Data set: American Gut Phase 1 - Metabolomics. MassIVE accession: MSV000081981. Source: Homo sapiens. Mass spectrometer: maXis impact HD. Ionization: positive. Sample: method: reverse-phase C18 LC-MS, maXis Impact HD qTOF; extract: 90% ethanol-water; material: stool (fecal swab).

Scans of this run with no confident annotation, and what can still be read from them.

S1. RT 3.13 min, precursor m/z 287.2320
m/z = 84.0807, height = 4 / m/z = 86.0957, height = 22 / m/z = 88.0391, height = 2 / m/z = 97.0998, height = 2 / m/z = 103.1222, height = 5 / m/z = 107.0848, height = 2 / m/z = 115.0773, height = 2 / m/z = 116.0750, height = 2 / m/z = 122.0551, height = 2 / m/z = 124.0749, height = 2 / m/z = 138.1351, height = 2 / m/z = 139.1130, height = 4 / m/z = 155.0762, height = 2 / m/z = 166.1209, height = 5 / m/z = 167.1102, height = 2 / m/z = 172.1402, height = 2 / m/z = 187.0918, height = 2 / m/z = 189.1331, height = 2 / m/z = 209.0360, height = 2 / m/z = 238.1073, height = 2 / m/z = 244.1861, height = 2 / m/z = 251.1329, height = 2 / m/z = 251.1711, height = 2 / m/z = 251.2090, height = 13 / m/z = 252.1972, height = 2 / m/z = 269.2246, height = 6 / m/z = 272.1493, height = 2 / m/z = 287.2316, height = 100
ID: Likely formula C15H30N2O3 ([M+H]+, ion C15H31N2O3+).

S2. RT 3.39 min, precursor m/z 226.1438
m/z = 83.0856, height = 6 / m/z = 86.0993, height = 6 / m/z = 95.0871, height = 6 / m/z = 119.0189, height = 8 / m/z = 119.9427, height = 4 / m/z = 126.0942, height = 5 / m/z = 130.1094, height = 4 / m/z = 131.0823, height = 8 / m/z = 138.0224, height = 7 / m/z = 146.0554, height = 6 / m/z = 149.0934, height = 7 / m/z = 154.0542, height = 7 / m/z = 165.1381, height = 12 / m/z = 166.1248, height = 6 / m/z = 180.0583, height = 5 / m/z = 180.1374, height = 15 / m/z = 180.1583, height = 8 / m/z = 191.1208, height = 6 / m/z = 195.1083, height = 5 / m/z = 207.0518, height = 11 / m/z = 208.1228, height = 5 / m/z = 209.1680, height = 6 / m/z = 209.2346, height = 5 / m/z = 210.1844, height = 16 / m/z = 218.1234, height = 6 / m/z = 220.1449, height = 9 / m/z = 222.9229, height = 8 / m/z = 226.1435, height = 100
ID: Best ion formula, uncertain: C12H20NO3+.

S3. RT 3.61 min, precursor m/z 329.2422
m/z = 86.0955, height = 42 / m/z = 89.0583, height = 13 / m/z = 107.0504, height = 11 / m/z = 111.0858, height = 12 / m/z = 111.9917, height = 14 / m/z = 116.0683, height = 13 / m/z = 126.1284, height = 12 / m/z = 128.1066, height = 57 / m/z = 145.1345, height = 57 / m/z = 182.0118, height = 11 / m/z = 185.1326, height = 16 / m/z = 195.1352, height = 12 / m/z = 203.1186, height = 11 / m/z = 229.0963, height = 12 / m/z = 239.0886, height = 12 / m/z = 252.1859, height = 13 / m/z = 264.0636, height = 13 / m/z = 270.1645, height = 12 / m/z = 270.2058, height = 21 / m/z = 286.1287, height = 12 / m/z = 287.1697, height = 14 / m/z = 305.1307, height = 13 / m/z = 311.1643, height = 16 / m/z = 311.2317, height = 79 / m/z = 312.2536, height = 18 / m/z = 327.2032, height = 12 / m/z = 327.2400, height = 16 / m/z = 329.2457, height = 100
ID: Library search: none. No confident formula. Mass differences fit H2O to 311.2317. By mass alone: 128.1066 C7H14NO+, 86.0955 C5H12N+. Commonly read as 86.0955 (leucine or isoleucine immonium), though other structures fit.

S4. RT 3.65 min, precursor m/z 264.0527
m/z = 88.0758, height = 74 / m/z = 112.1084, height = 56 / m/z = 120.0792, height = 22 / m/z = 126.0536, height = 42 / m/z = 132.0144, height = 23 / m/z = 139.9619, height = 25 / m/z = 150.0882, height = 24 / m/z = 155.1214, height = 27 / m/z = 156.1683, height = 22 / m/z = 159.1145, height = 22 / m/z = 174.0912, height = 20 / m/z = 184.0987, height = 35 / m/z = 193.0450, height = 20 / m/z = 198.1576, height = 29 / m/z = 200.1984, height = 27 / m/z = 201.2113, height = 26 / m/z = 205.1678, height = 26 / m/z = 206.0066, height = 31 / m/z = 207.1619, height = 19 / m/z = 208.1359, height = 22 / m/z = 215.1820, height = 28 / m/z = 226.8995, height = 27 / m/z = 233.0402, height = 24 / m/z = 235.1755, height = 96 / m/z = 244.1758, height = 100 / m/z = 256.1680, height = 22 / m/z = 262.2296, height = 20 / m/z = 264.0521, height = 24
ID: Ion formula C9H14NO6S+; adduct and structure open. Possibly formed in the source. Much of the strong signal is not assigned to this ion.

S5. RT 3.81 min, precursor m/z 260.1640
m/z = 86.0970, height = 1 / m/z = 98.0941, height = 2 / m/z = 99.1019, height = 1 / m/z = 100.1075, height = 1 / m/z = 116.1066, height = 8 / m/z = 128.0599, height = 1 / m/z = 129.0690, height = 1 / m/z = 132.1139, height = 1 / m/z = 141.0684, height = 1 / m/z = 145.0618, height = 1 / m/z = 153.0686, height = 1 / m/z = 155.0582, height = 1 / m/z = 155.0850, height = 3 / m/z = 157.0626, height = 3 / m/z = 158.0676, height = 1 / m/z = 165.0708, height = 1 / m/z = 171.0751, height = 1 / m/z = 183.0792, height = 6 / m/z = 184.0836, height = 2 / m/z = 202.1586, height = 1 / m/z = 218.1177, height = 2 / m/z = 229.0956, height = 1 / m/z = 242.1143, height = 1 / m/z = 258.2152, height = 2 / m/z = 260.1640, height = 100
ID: Likely formula C16H21NO2 ([M+H]+, ion C16H22NO2+). Class: Naphthalenes. A better scan would help confirm this. Confidence 0.93.
Peak formulas, by exact mass: 260.1640 C16H22NO2+ precursor | 218.1177 C13H16NO2+ | 202.1586 C14H20N+ | 183.0792 C13H11O+ | 155.0850 C12H11+ | 141.0684 C11H9+ | 129.0690 C10H9+ | 116.1066 C6H14NO+ | 86.0970 C5H12N+
Candidates for C16H21NO2 [M+H]+, with the chance of each: 1-naphthalen-2-yloxy-3-(propan-2-ylamino)propan-2-ol, CC(C)NCC(O)COc1ccc2ccccc2c1 (12%) | something else (88%)

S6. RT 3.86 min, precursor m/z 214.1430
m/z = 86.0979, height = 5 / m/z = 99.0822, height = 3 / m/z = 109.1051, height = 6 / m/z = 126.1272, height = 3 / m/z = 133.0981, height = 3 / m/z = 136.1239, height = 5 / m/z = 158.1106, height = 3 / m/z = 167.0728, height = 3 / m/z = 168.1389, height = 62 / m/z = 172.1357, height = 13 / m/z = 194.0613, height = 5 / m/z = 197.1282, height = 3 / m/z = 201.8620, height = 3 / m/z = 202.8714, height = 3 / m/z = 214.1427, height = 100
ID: Best ion formula, uncertain: C11H20NO3+. A better scan would help confirm this.

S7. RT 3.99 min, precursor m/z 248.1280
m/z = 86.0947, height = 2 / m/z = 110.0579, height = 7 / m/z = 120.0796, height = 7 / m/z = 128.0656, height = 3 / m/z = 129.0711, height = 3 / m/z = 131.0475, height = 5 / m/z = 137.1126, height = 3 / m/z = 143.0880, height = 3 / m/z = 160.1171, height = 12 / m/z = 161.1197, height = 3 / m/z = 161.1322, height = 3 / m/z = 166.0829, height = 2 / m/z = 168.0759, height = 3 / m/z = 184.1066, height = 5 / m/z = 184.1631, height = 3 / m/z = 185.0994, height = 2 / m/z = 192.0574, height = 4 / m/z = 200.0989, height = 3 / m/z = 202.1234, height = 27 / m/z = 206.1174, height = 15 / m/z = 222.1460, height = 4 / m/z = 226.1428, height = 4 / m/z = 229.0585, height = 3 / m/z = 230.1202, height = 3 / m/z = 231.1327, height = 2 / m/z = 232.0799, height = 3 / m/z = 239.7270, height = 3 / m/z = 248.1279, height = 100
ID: Best ion formula, uncertain: C14H18NO3+.

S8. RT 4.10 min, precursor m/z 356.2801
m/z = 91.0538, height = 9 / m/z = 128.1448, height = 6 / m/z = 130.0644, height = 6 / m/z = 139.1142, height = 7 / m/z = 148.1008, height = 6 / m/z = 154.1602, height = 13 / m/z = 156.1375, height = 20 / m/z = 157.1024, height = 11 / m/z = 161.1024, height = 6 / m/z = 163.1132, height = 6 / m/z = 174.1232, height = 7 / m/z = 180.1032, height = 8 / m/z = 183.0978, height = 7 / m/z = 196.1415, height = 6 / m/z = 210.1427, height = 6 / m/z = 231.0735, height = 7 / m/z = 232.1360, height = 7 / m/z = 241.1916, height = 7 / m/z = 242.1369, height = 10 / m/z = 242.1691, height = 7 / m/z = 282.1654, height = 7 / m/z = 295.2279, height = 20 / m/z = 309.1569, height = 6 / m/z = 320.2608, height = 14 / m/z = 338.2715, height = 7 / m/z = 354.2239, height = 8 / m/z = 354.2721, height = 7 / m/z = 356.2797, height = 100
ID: Best ion formula, uncertain: C20H38NO4+. A better scan would help confirm this.

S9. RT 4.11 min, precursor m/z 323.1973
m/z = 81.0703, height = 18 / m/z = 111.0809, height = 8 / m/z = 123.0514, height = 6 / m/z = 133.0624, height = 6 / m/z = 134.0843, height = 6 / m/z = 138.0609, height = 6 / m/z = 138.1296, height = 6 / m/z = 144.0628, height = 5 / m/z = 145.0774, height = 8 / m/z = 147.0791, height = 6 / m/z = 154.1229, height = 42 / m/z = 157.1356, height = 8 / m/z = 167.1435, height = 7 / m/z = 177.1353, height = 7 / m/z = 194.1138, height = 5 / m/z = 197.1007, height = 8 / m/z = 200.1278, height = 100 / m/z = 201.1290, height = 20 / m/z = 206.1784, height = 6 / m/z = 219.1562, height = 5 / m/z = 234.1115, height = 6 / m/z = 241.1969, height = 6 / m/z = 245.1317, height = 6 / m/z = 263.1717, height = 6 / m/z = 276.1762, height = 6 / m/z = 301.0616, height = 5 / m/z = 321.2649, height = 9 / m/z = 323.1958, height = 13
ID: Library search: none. Formula candidates: C17H27N2O4+, score 0.08. By mass alone: 154.1229 C9H16NO+, 111.0809 C7H11O+, 81.0703 C6H9+.

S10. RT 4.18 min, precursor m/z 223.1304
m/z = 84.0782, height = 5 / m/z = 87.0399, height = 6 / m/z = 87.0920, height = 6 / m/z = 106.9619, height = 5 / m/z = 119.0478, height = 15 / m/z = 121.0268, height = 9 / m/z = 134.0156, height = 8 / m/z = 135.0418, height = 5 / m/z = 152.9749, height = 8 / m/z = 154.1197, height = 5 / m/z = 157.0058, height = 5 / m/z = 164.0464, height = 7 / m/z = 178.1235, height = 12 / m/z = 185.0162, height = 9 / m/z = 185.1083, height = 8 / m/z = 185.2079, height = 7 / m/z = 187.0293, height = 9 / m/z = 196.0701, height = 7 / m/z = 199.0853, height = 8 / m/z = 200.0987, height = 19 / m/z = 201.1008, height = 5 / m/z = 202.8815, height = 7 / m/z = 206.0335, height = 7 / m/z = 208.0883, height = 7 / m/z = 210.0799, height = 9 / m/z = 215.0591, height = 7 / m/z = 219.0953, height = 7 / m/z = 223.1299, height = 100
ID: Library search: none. No confident formula. By mass alone: 87.0920 C4H11N2+.

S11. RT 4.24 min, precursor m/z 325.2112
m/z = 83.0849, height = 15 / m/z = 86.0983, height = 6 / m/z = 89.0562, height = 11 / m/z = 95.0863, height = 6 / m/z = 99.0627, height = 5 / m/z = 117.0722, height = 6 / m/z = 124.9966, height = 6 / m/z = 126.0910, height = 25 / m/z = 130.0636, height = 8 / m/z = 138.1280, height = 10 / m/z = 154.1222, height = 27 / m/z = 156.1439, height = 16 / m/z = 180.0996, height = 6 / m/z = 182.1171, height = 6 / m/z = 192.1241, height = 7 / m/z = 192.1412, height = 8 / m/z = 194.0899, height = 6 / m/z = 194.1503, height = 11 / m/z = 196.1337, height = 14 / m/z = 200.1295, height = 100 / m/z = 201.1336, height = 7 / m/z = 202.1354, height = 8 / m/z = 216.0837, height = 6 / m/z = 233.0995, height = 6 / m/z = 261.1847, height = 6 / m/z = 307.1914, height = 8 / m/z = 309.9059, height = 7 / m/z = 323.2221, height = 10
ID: Best ion formula, uncertain: C17H29N2O4+.

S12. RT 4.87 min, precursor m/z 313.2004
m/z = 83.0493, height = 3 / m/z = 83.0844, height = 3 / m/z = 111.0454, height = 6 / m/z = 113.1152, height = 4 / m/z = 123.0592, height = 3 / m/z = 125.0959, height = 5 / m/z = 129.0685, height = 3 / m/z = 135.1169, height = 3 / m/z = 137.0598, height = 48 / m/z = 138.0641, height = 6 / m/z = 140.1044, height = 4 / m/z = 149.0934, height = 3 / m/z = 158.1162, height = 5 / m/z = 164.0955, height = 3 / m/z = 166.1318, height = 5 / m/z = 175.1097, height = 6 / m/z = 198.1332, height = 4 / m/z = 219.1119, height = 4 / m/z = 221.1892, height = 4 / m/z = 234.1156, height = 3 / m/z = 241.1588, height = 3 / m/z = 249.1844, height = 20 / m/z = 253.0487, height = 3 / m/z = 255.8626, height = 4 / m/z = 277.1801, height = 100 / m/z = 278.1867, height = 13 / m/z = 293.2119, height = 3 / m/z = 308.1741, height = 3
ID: Likely formula C17H28O5 ([M+H]+, ion C17H29O5+). Confidence 0.85.
Peak formulas, by exact mass: 278.1867 C17H26O3+• | 277.1801 C17H25O3+ | 249.1844 C16H25O2+ | 137.0598 C8H9O2+ | 125.0959 C8H13O+
Candidates for C17H28O5 [M+H]+, with the chance of each: 11-(2-hydroxy-3,4-dimethyl-5-oxofuran-2-yl)undecanoic acid, CC1=C(C)C(O)(CCCCCCCCCCC(=O)O)OC1=O (45%) | something else (55%)

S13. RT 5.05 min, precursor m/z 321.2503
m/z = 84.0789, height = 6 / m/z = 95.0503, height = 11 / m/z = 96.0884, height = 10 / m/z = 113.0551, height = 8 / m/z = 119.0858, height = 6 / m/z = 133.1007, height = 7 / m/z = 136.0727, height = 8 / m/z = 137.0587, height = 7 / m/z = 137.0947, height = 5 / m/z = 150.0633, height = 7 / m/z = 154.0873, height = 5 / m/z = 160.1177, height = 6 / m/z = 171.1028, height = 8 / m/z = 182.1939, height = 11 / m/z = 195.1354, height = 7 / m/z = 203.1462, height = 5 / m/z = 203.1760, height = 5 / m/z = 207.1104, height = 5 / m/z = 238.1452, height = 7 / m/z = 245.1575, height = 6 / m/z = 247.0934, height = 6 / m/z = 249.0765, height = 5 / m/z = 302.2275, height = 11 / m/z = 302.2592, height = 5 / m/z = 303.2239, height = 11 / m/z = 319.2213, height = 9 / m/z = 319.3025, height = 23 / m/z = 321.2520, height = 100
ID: Best ion formula, uncertain: C17H34N2NaO2+. Another ion of the same compound would help confirm this.

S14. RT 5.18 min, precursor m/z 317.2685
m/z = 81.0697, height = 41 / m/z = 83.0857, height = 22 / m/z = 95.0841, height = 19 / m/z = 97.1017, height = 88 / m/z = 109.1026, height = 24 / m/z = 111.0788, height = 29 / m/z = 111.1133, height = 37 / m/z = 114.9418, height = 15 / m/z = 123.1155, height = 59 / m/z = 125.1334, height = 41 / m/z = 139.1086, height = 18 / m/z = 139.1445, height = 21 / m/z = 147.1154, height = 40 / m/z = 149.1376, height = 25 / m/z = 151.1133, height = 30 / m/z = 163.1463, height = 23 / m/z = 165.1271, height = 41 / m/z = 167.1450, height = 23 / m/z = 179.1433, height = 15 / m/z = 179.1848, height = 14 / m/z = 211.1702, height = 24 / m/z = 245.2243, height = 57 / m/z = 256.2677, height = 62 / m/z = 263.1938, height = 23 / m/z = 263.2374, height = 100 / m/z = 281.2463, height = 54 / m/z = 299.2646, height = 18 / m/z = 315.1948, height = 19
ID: Best ion formula, uncertain: C18H37O4+.

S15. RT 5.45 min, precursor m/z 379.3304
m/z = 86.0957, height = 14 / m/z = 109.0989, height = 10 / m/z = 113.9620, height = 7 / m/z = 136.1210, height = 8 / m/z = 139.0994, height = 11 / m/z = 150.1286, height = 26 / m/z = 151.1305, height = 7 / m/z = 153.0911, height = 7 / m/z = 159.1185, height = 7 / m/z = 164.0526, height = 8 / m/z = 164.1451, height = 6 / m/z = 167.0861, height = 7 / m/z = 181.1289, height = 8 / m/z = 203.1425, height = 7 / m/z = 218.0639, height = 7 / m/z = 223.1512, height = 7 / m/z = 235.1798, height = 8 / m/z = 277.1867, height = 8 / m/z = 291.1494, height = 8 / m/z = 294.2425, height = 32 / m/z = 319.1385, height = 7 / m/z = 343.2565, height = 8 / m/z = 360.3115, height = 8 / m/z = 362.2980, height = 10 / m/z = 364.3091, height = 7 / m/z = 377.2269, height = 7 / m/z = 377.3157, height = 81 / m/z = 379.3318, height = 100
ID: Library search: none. No confident formula. By mass alone: 153.0911 C9H13O2+, 86.0957 C5H12N+. Commonly read as 86.0957 (leucine or isoleucine immonium), though other structures fit.
